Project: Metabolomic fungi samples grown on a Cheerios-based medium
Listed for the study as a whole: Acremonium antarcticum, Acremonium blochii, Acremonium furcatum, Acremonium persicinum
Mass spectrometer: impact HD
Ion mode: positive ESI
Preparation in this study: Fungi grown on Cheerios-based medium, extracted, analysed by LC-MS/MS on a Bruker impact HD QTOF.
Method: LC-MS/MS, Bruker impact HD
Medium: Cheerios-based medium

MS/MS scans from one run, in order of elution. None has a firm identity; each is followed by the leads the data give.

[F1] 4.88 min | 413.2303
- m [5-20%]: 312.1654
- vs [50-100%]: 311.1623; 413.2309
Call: [M+Na]+ of C23H34O5; best candidate, uncertain: Mevastatin, CCC(C)C(=O)OC1CCC=C2C=CC(C)C(CCC3CC(O)CC(=O)O3)C21. Likely class: Lactones. Estimated probability 0.63.
Candidates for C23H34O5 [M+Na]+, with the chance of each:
0.63 Mevastatin, CCC(C)C(=O)OC1CCC=C2C=CC(C)C(CCC3CC(O)CC(=O)O3)C21
0.14 CCC(C)C(=O)OC1CC(C)C=C2C=CCC(CCC3CC(O)CC(=O)O3)C21
0.07 CCC(C)C(=O)OC1CC(C)C=C2C=CC(C)C(CC3CC(O)CC(=O)O3)C21
0.03 CCC(C)C(=O)OC12CCC(O)C=C1C=CC(C)C2CCC1CCCC(=O)O1
0.13 other
Peak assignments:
m/z 413.2309 C23H34NaO5+ (precursor)
m/z 311.1623 C18H24NaO3+

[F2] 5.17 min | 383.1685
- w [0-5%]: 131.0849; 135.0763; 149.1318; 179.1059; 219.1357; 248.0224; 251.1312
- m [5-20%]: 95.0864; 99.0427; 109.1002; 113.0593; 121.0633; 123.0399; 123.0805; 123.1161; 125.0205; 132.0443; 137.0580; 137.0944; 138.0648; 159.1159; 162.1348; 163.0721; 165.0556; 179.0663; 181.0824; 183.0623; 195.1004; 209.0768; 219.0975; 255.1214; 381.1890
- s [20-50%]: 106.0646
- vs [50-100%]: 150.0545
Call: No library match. No confident formula. Low-mass fragments fit 123.0805 C8H11O+, 113.0593 C6H9O2+, 106.0646 C7H8N+.

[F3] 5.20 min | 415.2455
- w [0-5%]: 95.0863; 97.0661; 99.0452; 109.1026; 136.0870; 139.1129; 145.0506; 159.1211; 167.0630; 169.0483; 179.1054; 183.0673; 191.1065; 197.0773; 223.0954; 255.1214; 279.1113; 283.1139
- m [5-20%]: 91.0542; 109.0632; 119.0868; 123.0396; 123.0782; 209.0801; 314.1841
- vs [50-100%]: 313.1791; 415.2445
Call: Tentative composition C23H36NaO5+. Estimated probability 0.79.
Candidates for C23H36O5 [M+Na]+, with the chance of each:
0.05 CCC(C)C(=O)OC1CCCC2C=CC(C)C(CCC3CC(O)CC(=O)O3)C21
0.04 CCC(C)C(=O)OC1CC(C)CC2C=CCC(CCC3CC(O)CC(=O)O3)C21
0.04 CCC(C)C(=O)OC1CCC=C2C=CC(C)C(CCCCC(O)CC(=O)O)C21
0.87 other
Peak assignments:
m/z 415.2445 C23H36NaO5+ (precursor)
m/z 313.1791 C20H25O3+
m/z 191.1065 C12H15O2+
m/z 123.0782 C6H12NaO+
m/z 109.0632 C5H10NaO+
m/z 95.0863 C7H11+
m/z 91.0542 C7H7+

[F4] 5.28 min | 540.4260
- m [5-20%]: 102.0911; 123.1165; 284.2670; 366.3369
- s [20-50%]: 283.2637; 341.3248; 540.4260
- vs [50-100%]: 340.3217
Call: Ion C31H58NO6+, likely [M+H]+ of C31H57NO6; structure open. Estimated probability 0.81.
Candidates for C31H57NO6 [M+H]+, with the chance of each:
0.23 CCCCCCCCCCCCCCCC(=O)OCCN1C(C)(C)CC(OC(=O)CCC(=O)O)CC1(C)C (in silico)
0.77 other
Peak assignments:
m/z 540.4260 C31H58NO6+ (precursor)
m/z 366.3369 C23H44NO2+
m/z 340.3217 C21H42NO2+
m/z 283.2637 C18H35O2+
m/z 123.1165 C9H15+
m/z 102.0911 C5H12NO+

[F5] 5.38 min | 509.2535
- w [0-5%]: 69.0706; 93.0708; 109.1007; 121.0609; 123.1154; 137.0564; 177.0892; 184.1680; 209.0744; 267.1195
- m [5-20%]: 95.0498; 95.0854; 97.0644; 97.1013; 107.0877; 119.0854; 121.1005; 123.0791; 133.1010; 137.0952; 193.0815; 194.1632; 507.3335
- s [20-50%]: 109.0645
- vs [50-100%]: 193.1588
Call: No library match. No confident formula. Low-mass fragments fit 133.1010 C10H13+, 119.0854 C9H11+, 109.0645 C7H9O+, 97.1013 C7H13+, 97.0644 C6H9O+, 95.0854 C7H11+.

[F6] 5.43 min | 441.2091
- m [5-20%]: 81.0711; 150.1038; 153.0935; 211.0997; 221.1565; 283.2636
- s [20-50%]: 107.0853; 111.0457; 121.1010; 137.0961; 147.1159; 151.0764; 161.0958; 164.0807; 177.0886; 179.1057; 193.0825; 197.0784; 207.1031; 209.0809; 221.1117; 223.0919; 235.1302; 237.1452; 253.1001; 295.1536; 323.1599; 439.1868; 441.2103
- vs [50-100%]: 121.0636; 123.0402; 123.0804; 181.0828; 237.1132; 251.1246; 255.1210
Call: Ion C20H34NaO9+, likely [M+Na]+ of C20H34O9; structure open. This scan alone may not settle the call. Estimated probability 0.73.
Peak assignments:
m/z 441.2103 C20H34NaO9+ (precursor)
m/z 295.1536 C16H23O5+
m/z 255.1210 C11H20NaO5+
m/z 251.1246 C12H20NaO4+
m/z 237.1452 C12H22NaO3+
m/z 235.1302 C12H20NaO3+
m/z 197.0784 C8H14NaO4+
m/z 193.0825 C9H14NaO3+
m/z 181.0828 C8H14NaO3+
m/z 179.1057 C11H15O2+
m/z 177.0886 C9H14NaO2+
m/z 161.0958 C11H13O+
m/z 150.1038 C10H14O+•
m/z 147.1159 C11H15+
m/z 137.0961 C9H13O+
m/z 123.0804 C8H11O+
m/z 121.1010 C9H13+
m/z 107.0853 C8H11+

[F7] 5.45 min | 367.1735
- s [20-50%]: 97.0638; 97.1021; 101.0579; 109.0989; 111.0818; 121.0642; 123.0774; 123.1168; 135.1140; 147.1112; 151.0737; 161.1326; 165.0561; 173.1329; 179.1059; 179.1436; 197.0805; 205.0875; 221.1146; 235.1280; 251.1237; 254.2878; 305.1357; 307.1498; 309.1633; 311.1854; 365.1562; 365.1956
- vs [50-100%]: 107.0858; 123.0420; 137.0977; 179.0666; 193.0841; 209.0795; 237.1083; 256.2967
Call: Tentative composition C17H28NaO7+. The call may need more than this one scan. Estimated probability 0.68.
Peak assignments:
m/z 305.1357 C15H22NaO5+ (loss of C2H6O2)
m/z 221.1146 C11H18NaO3+
m/z 197.0805 C10H13O4+
m/z 193.0841 C9H14NaO3+
m/z 179.1436 C12H19O+
m/z 179.1059 C11H15O2+
m/z 173.1329 C13H17+
m/z 161.1326 C12H17+
m/z 151.0737 C7H12NaO2+
m/z 123.1168 C9H15+
m/z 123.0774 C6H12NaO+
m/z 121.0642 C8H9O+
m/z 107.0858 C8H11+
m/z 97.1021 C7H13+
m/z 97.0638 C6H9O+

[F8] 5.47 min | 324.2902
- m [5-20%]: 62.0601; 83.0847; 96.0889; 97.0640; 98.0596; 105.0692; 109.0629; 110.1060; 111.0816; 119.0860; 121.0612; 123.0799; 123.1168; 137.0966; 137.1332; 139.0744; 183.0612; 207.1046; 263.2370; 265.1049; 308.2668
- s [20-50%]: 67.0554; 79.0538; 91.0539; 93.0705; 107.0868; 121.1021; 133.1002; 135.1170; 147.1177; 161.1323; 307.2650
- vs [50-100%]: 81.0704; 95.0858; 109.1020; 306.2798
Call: Ion C20H38NO2+, likely [M+H]+ of C20H37NO2; structure open. Estimated probability 0.97.
Peak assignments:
m/z 306.2798 C20H36NO+ (loss of H2O)
m/z 263.2370 C18H31O+ (loss of C2H7NO)
m/z 161.1323 C12H17+
m/z 147.1177 C11H15+
m/z 139.0744 C8H11O2+
m/z 137.1332 C10H17+
m/z 137.0966 C9H13O+
m/z 135.1170 C10H15+
m/z 133.1002 C10H13+
m/z 123.1168 C9H15+
m/z 123.0799 C8H11O+
m/z 121.1021 C9H13+
m/z 119.0860 C9H11+
m/z 109.1020 C8H13+
m/z 105.0692 C8H9+
m/z 98.0596 C5H8NO+
m/z 97.0640 C6H9O+
m/z 95.0858 C7H11+
m/z 93.0705 C7H9+
m/z 91.0539 C7H7+
m/z 83.0847 C6H11+
m/z 81.0704 C6H9+
m/z 79.0538 C6H7+
m/z 62.0601 C2H8NO+

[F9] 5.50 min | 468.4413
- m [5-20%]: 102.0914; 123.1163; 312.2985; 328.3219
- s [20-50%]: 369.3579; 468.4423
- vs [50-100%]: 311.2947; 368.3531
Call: Tentatively CCCCCCCCCCCCCCCCCC(=O)OCCN1C(C)(C)CC(O)CC1(C)C or a related isomer (C29H57NO3, [M+H]+). Likely class: Fatty Acyls. Estimated probability 0.63.
Candidates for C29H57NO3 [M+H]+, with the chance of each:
0.63 CCCCCCCCCCCCCCCCCC(=O)OCCN1C(C)(C)CC(O)CC1(C)C
0.37 other
Peak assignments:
m/z 468.4423 C29H58NO3+ (precursor)
m/z 368.3531 C23H46NO2+
m/z 328.3219 C20H42NO2+
m/z 311.2947 C20H39O2+
m/z 123.1163 C9H15+
m/z 102.0914 C5H12NO+

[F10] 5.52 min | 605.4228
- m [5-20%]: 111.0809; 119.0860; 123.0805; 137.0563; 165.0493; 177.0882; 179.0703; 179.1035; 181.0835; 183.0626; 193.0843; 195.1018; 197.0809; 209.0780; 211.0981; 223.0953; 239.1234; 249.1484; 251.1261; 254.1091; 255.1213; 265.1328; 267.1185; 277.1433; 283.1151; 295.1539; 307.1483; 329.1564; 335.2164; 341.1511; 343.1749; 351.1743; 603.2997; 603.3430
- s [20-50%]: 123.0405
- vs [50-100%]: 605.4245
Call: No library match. No confident formula. Low-mass fragments fit 123.0805 C8H11O+, 119.0860 C9H11+, 111.0809 C7H11O+.

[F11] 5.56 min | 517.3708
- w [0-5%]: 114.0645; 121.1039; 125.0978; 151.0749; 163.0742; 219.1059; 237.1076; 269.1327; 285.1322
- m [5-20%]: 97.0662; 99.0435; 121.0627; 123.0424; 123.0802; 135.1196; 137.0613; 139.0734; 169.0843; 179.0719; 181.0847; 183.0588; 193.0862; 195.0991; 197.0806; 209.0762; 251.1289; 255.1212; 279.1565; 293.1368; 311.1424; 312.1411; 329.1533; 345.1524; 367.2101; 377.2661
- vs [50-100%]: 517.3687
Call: Tentative composition C26H54NaO8+. Another ion of the same compound would help confirm this.

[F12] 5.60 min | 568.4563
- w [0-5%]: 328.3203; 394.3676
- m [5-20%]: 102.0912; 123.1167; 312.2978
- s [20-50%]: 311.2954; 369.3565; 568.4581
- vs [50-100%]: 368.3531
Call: Ion C33H62NO6+, likely [M+H]+ of C33H61NO6; structure open. Estimated probability 0.85.
Candidates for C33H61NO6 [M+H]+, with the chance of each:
0.21 CCCCCCCCCCCCCCCCCC(=O)OCCN1C(C)(C)CC(OC(=O)CCC(=O)O)CC1(C)C (in silico)
0.79 other
Peak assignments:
m/z 568.4581 C33H62NO6+ (precursor)
m/z 394.3676 C25H48NO2+
m/z 368.3531 C23H46NO2+
m/z 328.3203 C20H42NO2+
m/z 311.2954 C20H39O2+
m/z 123.1167 C9H15+
m/z 102.0912 C5H12NO+

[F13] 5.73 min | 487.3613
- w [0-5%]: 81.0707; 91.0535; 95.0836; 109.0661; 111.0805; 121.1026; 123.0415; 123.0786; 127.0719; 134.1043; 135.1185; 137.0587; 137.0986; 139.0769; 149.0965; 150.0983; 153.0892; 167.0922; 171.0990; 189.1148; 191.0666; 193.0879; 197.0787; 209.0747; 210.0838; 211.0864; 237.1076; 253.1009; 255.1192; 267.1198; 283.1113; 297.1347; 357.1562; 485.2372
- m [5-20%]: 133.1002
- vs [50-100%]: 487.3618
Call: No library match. No confident formula. Low-mass fragments fit 149.0965 C10H13O+, 111.0805 C7H11O+.

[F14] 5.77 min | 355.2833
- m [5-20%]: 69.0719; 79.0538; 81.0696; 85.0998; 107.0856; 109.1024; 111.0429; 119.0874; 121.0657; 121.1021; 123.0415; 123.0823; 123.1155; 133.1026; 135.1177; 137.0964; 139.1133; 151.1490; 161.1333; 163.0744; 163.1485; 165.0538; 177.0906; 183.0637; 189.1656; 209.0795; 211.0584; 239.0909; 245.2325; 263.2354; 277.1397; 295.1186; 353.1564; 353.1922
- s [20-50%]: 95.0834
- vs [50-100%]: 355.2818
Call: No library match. No confident formula. Low-mass fragments fit 163.1485 C12H19+, 137.0964 C9H13O+, 107.0856 C8H11+, 81.0696 C6H9+, 79.0538 C6H7+.

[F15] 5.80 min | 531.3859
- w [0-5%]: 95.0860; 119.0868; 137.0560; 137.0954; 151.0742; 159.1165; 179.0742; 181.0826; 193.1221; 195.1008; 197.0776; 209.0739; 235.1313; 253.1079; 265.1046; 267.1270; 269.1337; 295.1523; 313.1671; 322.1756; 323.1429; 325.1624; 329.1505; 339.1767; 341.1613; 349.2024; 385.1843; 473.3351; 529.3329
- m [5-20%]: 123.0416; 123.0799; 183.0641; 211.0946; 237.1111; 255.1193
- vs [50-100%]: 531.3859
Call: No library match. No confident formula. Low-mass fragments fit 159.1165 C12H15+, 95.0860 C7H11+.

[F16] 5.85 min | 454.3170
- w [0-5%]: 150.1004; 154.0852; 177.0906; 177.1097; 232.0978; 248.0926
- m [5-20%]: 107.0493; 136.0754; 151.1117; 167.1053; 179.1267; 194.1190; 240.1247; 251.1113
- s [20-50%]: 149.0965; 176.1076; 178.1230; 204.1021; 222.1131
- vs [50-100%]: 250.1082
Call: Tentative composition C25H44NO6+. Another ion of the same compound would help confirm this. Estimated probability 0.63.
Peak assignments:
m/z 248.0926 C13H14NO4+
m/z 222.1131 C12H16NO3+
m/z 204.1021 C12H14NO2+
m/z 178.1230 C11H16NO+
m/z 177.0906 C11H13O2+
m/z 176.1076 C11H14NO+
m/z 154.0852 C8H12NO2+
m/z 151.1117 C10H15O+
m/z 149.0965 C10H13O+
m/z 136.0754 C8H10NO+
m/z 107.0493 C7H7O+
